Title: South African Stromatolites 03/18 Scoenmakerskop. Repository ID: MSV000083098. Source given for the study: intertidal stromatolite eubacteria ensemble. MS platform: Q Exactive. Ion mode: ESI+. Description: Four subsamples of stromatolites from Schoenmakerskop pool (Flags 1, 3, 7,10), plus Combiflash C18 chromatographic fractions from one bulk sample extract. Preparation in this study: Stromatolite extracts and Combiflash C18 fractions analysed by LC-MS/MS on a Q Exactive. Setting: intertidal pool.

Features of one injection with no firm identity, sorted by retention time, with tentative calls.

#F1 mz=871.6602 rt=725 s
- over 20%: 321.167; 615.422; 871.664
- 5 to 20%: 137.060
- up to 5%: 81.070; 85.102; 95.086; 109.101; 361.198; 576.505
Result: Likely formula C51H92O9 ([M+Na]+, ion C51H92NaO9+). Confidence 0.89.
Peak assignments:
  81.070 = C6H9+
  85.102 = C6H13+
  95.086 = C7H11+
  109.101 = C8H13+
  137.060 = C8H9O2+
  321.167 = C16H26NaO5+
  361.198 = C19H30NaO5+
  615.422 = C35H60NaO7+
  871.664 = C51H92NaO9+ precursor

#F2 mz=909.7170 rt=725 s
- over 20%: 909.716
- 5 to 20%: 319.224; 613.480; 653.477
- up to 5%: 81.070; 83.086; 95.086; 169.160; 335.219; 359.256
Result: Likely formula C55H98O8 ([M+Na]+, ion C55H98NaO8+). Class: Glycerolipids. Confidence 0.82.
Peak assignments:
  81.070 = C6H9+
  83.086 = C6H11+
  95.086 = C7H11+
  319.224 = C18H32NaO3+
  335.219 = C18H32NaO4+
  359.256 = C21H36NaO3+
  613.480 = C37H66NaO5+
  653.477 = C39H66NaO6+
  909.716 = C55H98NaO8+ precursor

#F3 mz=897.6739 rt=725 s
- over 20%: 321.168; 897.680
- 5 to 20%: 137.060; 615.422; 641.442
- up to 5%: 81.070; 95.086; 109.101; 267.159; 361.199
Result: Small ions: 137.060 C8H9O2+, 95.086 C7H11+, 81.070 C6H9+.

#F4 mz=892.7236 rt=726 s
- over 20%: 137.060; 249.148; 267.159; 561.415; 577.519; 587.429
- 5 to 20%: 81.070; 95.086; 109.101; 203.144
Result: Small ions: 109.101 C8H13+, 95.086 C7H11+, 81.070 C6H9+.

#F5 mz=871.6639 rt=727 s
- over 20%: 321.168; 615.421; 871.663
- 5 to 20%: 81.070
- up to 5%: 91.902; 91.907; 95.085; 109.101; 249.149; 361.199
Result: Likely formula C51H92O9 ([M+Na]+, ion C51H92NaO9+). Confidence 0.90.
Peak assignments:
  81.070 = C6H9+
  95.085 = C7H11+
  109.101 = C8H13+
  249.149 = C15H21O3+
  321.168 = C16H26NaO5+
  361.199 = C19H30NaO5+
  871.663 = C51H92NaO9+ precursor

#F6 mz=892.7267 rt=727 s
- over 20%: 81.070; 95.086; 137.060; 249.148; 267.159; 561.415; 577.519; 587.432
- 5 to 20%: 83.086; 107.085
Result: Small ions: 107.085 C8H11+, 95.086 C7H11+, 83.086 C6H11+, 81.070 C6H9+.

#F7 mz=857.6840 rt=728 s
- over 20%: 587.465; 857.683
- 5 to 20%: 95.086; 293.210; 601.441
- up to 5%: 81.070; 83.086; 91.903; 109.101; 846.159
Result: Best ion formula, uncertain: C51H94NaO8+.
Peak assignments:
  81.070 = C6H9+
  83.086 = C6H11+
  95.086 = C7H11+
  109.101 = C8H13+
  587.465 = C35H64NaO5+
  857.683 = C51H94NaO8+ precursor

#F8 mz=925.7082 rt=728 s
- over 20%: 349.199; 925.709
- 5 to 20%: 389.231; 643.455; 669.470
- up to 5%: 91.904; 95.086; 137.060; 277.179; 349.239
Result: Small ions: 137.060 C8H9O2+, 95.086 C7H11+.

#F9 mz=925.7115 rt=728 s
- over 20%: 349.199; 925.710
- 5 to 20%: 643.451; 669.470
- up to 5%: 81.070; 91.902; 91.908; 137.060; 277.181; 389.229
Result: Small ions: 137.060 C8H9O2+, 81.070 C6H9+.

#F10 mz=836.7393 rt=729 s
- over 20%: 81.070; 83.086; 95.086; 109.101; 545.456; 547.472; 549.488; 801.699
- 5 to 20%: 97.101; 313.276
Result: Best ion formula, uncertain: C51H98NO7+.
Peak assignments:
  81.070 = C6H9+
  83.086 = C6H11+
  95.086 = C7H11+
  97.101 = C7H13+
  109.101 = C8H13+
  313.276 = C22H35N+•
  547.472 = C35H63O4+
  549.488 = C35H65O4+
  801.699 = C51H93O6+

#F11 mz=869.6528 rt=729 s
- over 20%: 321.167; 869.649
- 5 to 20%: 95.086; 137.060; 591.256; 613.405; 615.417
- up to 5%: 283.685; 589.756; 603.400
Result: Small ions: 95.086 C7H11+.

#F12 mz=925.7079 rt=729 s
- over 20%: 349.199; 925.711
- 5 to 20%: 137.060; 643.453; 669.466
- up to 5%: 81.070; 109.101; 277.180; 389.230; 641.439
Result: Small ions: 109.101 C8H13+, 81.070 C6H9+.

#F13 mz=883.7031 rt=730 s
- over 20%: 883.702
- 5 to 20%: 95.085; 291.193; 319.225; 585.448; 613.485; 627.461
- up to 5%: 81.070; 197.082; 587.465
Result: Small ions: 95.085 C7H11+, 81.070 C6H9+.

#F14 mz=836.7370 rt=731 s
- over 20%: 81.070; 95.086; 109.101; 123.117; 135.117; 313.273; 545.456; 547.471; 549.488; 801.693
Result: Best ion formula, uncertain: C51H98NO7+.
Peak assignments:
  81.070 = C6H9+
  95.086 = C7H11+
  109.101 = C8H13+
  123.117 = C9H15+
  135.117 = C10H15+
  547.471 = C35H63O4+
  549.488 = C35H65O4+

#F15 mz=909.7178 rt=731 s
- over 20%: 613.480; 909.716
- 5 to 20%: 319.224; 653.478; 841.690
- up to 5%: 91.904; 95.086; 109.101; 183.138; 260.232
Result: Likely formula C55H98O8 ([M+Na]+, ion C55H98NaO8+). Class: Glycerolipids. Confidence 0.79.
Peak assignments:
  95.086 = C7H11+
  109.101 = C8H13+
  183.138 = C11H19O2+
  319.224 = C18H32NaO3+
  613.480 = C37H66NaO5+
  653.478 = C39H66NaO6+
  909.716 = C55H98NaO8+ precursor
